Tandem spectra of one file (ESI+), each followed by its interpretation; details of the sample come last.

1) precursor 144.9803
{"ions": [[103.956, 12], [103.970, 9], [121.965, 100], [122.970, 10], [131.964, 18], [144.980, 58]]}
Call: Likely inorganic or metal-containing ion. Confidence 0.80. Elutes at 573 s.

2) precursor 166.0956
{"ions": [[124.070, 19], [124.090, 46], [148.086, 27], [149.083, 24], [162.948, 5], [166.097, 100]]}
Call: Precursor loses H2O to 148.086. Best ion formula, uncertain: C8H12N3O+. This scan alone may not settle the call. Elutes at 556 s.

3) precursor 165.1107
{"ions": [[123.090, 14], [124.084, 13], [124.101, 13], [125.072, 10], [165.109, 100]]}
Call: C6H14N4Na+; most likely C6H14N4 as [M+Na]+. No structure assigned. This scan alone may not settle the call. Confidence 0.73. Elutes at 590 s.

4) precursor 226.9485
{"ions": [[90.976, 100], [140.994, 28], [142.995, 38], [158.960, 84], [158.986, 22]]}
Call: Likely inorganic or metal-containing ion. This scan alone may not settle the call. Confidence 0.73. Elutes at 567 s.

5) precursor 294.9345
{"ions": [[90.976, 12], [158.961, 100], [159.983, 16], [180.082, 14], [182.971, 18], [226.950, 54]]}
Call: Likely salt cluster ion: C4H4O8Na5+. This scan alone may not settle the call. Confidence 0.90. Elutes at 590 s.

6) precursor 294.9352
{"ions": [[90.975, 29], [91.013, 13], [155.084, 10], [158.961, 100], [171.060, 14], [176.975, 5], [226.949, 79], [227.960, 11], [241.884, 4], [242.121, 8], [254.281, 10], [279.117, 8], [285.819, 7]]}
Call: Likely inorganic or metal-containing ion. Confidence 0.80. Elutes at 593 s.

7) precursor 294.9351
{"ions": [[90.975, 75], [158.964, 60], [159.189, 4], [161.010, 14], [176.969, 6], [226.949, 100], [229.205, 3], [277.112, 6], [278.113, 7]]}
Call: Likely inorganic or metal-containing ion. Confidence 0.80. Elutes at 594 s.

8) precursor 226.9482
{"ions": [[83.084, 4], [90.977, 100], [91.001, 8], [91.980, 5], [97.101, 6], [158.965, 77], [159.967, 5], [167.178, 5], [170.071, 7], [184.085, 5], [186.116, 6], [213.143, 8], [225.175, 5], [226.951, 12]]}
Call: Likely inorganic or metal-containing ion. This scan alone may not settle the call. Confidence 0.74. Elutes at 595 s.

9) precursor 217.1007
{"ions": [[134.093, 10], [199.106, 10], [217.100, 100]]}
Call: Likely inorganic or metal-containing ion. This scan alone may not settle the call. Confidence 0.78. Elutes at 578 s.

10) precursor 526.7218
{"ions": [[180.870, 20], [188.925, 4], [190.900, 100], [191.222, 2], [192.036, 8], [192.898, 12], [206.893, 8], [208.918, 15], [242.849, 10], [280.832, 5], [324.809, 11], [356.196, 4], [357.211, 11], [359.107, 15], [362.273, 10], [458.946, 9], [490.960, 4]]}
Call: Likely inorganic or metal-containing ion. This scan alone may not settle the call. Confidence 0.63. Elutes at 553 s.

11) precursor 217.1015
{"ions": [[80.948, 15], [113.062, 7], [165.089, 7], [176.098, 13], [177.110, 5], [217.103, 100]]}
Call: Likely inorganic or metal-containing ion. This scan alone may not settle the call. Confidence 0.77. Elutes at 580 s.

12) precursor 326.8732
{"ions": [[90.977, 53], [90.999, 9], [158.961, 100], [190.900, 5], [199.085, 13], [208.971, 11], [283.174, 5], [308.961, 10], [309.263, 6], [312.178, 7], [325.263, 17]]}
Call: Likely inorganic or metal-containing ion. Confidence 0.80. Elutes at 588 s.

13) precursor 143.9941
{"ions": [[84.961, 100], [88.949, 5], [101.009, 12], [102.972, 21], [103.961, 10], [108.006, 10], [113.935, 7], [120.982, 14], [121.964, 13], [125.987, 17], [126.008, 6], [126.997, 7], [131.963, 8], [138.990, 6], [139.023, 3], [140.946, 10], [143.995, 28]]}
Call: Likely inorganic or metal-containing ion. Confidence 0.80. Elutes at 600 s.

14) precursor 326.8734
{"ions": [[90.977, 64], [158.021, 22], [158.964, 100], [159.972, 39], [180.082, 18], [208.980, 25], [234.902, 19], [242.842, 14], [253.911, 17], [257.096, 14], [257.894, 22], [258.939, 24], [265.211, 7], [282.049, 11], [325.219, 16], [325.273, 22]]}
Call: Likely salt cluster ion: C2H4O4Cl2F3Na3K+. This scan alone may not settle the call. Confidence 0.92. Elutes at 591 s.

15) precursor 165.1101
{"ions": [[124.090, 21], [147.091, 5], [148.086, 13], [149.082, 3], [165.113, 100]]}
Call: Best ion formula, uncertain: C6H14N4Na+. This scan alone may not settle the call. Elutes at 595 s.

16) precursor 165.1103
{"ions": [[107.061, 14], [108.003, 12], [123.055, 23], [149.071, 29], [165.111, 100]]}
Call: Best ion formula, uncertain: C6H14N4Na+. This scan alone may not settle the call. Elutes at 594 s.

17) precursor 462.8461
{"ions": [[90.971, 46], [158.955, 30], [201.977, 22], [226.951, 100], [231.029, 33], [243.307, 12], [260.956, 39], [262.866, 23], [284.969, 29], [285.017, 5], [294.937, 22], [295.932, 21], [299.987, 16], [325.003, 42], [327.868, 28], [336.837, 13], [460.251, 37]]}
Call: Likely inorganic or metal-containing ion. This scan alone may not settle the call. Confidence 0.73. Elutes at 593 s.

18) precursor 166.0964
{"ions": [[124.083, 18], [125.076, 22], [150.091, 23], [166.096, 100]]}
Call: The ion is C8H12N3O+. This scan alone may not settle the call. Elutes at 573 s.

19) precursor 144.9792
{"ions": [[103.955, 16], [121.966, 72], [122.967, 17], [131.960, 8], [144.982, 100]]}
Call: Likely inorganic or metal-containing ion. This scan alone may not settle the call. Confidence 0.77. Elutes at 576 s.

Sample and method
Source: Homo sapiens
Mass spectrometer: maXis
Sample: clinical group: healthy; material: facial skin swab; extract: ethanol-water 1:1; method: C18 reverse phase, ESI positive, maXis
Data set: Shiseido skin samples
Keywords: skin, beauty products
MassIVE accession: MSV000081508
